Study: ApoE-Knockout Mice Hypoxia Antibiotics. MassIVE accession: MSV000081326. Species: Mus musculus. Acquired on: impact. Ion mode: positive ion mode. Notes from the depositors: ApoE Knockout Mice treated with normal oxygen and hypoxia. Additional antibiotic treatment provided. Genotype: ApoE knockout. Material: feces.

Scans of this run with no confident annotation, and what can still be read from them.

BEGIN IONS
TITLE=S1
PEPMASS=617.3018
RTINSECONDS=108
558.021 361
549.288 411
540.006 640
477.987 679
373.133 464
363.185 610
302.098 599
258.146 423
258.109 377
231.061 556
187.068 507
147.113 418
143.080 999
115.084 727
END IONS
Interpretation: Small ions: 147.113 C6H15N2O2+, 143.080 C6H11N2O2+.

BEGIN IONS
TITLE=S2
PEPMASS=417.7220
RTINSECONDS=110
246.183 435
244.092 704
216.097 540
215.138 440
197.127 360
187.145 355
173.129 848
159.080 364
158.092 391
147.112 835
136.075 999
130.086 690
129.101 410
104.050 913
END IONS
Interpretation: Small ions: 147.112 C6H15N2O2+, 136.075 C8H10NO+, 130.086 C6H12NO2+. Possible markers: 136.075 (tyrosine immonium).

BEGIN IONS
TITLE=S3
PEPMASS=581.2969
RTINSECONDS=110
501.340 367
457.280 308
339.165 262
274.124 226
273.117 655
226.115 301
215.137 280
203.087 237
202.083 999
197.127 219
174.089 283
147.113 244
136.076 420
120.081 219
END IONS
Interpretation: Mass differences fit SO3 to 501.340. Small ions: 120.081 C8H10N+. Possible markers: 120.081 (phenylalanine immonium).

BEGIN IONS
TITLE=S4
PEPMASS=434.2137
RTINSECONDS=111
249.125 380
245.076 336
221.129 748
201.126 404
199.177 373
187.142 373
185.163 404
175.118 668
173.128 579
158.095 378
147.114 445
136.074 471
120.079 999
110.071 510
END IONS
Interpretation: Small ions: 173.128 C8H17N2O2+.

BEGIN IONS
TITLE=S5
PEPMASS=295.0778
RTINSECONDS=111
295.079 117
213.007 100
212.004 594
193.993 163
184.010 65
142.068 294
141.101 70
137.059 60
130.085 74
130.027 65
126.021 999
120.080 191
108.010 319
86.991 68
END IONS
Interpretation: C10H19N2O4S2+; most likely C10H18N2O4S2 as [M+H]+. No structure assigned. Estimated probability 0.70.
Peak formulas, by exact mass: 108.010 C2H6NO2S+; 120.080 C8H10N+; 126.021 C2H8NO3S+; 130.085 C6H12NO2+; 137.059 C8H9O2+; 141.101 C7H13N2O+; 142.068 C7H12NS+; 193.993 C5H8NO3S2+; 212.004 C5H10NO4S2+ (C5H9N lost); 295.079 C10H19N2O4S2+ precursor
Structure candidates for C10H18N2O4S2 [M+H]+, most likely first: 0.50 CCC(C)C1=NC(C(=O)NCCS(=O)(=O)O)CS1; 0.50 something else

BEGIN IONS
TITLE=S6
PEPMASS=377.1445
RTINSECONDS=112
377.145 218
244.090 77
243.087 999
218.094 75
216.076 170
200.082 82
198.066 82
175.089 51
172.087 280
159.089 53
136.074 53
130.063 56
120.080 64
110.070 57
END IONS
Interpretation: Likely Riboflavin, Cc1cc2nc3c(=O)[nH]c(=O)nc-3n(CC(O)C(O)C(O)CO)c2cc1C (C17H20N4O6, [M+H]+). Estimated probability 0.88.
Peak formulas, by exact mass: 110.070 C5H8N3+; 120.080 C8H10N+; 172.087 C10H10N3+; 216.076 C11H10N3O2+; 243.087 C12H11N4O2+; 377.145 C17H21N4O6+ precursor
Structure candidates for C17H20N4O6 [M+H]+, most likely first: 0.88 Riboflavin, Cc1cc2nc3c(=O)[nH]c(=O)nc-3n(CC(O)C(O)C(O)CO)c2cc1C; 0.12 something else

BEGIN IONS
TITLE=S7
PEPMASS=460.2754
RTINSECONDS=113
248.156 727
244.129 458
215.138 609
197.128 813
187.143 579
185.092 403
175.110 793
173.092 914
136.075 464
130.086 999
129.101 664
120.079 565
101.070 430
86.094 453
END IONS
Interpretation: Small ions: 136.075 C8H10NO+, 130.086 C6H12NO2+, 101.070 C4H9N2O+. Possible markers: 136.075 (tyrosine immonium).

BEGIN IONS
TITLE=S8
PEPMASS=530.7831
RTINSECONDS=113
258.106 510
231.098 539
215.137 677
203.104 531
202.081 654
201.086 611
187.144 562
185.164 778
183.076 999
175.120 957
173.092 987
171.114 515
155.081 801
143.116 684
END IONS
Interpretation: Small ions: 155.081 C7H11N2O2+.

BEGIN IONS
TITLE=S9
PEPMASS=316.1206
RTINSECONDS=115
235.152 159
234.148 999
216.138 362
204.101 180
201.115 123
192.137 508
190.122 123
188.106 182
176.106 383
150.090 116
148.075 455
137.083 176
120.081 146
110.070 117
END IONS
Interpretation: Ranked ion formulas (unconfirmed): C14H22NO5S+ (81% of fragment height). Small ions: 120.081 C8H10N+.

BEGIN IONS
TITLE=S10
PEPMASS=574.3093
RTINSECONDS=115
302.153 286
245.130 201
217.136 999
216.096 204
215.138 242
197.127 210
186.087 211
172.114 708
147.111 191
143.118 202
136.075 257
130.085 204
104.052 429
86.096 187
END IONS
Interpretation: Ion formula probably C25H44N5O10+. This spectrum alone may not be enough to confirm it. Estimated probability 0.56.
Peak formulas, by exact mass: 86.096 C5H12N+; 136.075 C8H10NO+; 143.118 C7H15N2O+; 186.087 C7H12N3O3+; 197.127 C10H17N2O2+; 215.138 C10H19N2O3+; 216.096 C8H14N3O4+; 245.130 C19H17+

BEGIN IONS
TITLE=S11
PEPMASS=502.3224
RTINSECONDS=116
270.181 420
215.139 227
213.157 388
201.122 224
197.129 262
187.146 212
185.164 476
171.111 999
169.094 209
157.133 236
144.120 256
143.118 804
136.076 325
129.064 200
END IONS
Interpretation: Ion formula probably C23H44N5O7+. This scan alone may not settle the call. Estimated probability 0.73.
Peak formulas, by exact mass: 136.076 C8H10NO+; 143.118 C7H15N2O+; 157.133 C8H17N2O+; 169.094 C6H11N5O+•; 171.111 C8H15N2O2+; 185.164 C10H21N2O+; 201.122 C9H17N2O3+

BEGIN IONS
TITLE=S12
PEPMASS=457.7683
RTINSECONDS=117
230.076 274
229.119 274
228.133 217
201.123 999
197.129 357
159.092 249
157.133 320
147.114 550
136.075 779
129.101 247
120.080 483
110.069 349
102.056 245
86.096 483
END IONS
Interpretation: Small ions: 157.133 C8H17N2O+, 120.080 C8H10N+, 86.096 C5H12N+. Possible markers: 120.080 (phenylalanine immonium), 86.096 (leucine or isoleucine immonium).

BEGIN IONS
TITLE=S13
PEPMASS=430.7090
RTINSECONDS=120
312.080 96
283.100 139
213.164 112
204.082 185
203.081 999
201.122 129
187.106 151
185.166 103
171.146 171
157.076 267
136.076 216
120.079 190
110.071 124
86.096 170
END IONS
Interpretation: Small ions: 136.076 C8H10NO+, 86.096 C5H12N+. Possible markers: 136.076 (tyrosine immonium), 86.096 (leucine or isoleucine immonium).

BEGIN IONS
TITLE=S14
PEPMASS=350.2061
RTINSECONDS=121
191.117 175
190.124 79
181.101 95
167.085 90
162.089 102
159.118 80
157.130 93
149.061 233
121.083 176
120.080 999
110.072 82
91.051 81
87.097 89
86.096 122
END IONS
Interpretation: C18H28N3O4+; most likely C18H27N3O4 as [M+H]+. No structure assigned. Estimated probability 0.77.
Peak formulas, by exact mass: 86.096 C5H12N+; 91.051 C2H7N2O2+; 120.080 C8H10N+; 167.085 C13H11+; 181.101 C14H13+; 191.117 C11H15N2O+

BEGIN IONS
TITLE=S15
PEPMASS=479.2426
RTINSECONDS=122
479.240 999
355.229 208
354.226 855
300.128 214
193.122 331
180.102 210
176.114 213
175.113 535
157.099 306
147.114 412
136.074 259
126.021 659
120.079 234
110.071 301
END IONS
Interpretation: Small ions: 110.071 C5H8N3+. Possible markers: 110.071 (histidine immonium).
